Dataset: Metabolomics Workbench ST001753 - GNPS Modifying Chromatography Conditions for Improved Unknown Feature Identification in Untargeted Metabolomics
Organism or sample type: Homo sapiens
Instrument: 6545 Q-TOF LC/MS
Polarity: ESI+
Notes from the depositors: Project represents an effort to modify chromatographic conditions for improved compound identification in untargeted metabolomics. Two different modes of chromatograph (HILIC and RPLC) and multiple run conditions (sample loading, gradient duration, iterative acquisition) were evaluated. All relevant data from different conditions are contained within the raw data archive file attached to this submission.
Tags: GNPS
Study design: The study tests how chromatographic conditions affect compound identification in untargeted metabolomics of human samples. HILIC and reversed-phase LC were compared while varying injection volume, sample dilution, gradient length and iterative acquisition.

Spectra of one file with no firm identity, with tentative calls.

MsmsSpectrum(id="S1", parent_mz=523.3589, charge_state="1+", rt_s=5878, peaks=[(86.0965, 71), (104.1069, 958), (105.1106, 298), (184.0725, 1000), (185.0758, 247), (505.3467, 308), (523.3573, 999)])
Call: Mass differences fit H2O to 505.3467. Low-mass fragments fit 104.1069 C5H14NO+, 86.0965 C5H12N+. Possible markers: 104.1069 (choline).

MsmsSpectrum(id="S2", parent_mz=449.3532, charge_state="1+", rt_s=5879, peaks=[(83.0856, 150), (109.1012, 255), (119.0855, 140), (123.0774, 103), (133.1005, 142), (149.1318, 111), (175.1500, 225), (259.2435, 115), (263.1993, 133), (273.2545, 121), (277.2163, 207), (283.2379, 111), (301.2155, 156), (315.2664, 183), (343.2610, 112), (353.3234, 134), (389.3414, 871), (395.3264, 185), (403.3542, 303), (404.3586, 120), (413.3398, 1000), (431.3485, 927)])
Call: Low-mass fragments fit 149.1318 C11H17+, 133.1005 C10H13+, 119.0855 C9H11+, 109.1012 C8H13+, 83.0856 C6H11+.

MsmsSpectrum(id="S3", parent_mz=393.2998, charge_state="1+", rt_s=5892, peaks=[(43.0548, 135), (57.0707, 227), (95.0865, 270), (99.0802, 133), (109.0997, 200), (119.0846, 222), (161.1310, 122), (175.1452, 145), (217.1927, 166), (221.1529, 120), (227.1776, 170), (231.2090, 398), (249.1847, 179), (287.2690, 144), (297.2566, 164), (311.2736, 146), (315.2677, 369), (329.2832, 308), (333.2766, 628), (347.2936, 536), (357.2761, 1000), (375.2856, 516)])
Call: Mass differences fit CH2O2 to 347.2936, C2H4O2 to 333.2766, CH2O2 + H2O to 329.2832. Low-mass fragments fit 119.0846 C9H11+, 99.0802 C6H11O+, 43.0548 C3H7+.

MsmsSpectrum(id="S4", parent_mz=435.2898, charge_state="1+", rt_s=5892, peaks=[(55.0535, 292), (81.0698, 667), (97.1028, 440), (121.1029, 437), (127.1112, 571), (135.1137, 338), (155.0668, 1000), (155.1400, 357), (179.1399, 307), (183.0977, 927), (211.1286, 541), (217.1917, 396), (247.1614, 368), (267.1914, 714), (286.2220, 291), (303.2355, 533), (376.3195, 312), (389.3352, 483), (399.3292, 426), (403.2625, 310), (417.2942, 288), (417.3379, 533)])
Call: Mass differences fit CH4O to 403.2625. Low-mass fragments fit 81.0698 C6H9+, 55.0535 C4H7+.

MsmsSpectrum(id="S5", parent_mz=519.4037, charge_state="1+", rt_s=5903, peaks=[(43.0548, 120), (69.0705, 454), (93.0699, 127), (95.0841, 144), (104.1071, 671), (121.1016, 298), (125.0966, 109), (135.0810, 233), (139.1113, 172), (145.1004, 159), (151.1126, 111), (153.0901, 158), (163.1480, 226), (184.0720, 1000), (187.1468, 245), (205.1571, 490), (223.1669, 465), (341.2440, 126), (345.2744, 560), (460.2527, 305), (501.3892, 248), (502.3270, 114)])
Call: Low-mass fragments fit 163.1480 C12H19+, 145.1004 C11H13+, 125.0966 C8H13O+, 121.1016 C9H13+, 104.1071 C5H14NO+, 93.0699 C7H9+, 69.0705 C5H9+, 43.0548 C3H7+. Possible markers: 104.1071 (choline).

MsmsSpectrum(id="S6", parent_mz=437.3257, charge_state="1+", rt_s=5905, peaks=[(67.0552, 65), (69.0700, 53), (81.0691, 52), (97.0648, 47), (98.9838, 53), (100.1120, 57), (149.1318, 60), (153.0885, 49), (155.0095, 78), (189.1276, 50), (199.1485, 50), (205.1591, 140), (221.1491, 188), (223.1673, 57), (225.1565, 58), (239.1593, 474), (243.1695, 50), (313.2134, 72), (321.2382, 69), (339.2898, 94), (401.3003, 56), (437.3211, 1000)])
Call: Low-mass fragments fit 149.1318 C11H17+, 100.1120 C6H14N+, 97.0648 C6H9O+, 81.0691 C6H9+, 69.0700 C5H9+.

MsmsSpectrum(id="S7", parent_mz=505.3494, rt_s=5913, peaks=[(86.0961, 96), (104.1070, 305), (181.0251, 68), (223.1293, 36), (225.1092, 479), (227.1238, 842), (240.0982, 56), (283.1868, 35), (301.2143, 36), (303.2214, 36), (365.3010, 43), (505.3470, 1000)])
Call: Low-mass fragments fit 104.1070 C5H14NO+, 86.0961 C5H12N+. Possible markers: 104.1070 (choline).

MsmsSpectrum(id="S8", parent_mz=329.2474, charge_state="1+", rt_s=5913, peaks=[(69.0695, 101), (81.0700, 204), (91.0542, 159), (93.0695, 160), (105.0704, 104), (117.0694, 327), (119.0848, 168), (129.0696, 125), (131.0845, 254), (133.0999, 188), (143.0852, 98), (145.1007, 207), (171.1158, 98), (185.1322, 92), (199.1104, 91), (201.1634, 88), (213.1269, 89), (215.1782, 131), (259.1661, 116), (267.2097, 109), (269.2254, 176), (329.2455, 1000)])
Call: Likely the lipid FA 22:5;O (C22H34O3, [M+H-H2O]+). (p = 0.76).
Peaks:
- 329.2455: precursor
- 269.2254: C20H29+ loss of C2H4O2
- 267.2097: C20H27+ loss of C2H6O2
- 215.1782: C16H23+
- 213.1269: C15H17O+
- 201.1634: C15H21+
- 199.1104: C14H15O+
- 185.1322: C14H17+
- 171.1158: C13H15+
- 145.1007: C11H13+
- 143.0852: C11H11+
- 133.0999: C10H13+
- 131.0845: C10H11+
- 129.0696: C10H9+
- 119.0848: C9H11+
- 117.0694: C9H9+
- 105.0704: C8H9+
- 93.0695: C7H9+
- 91.0542: C7H7+
- 81.0700: C6H9+
- 69.0695: C5H9+
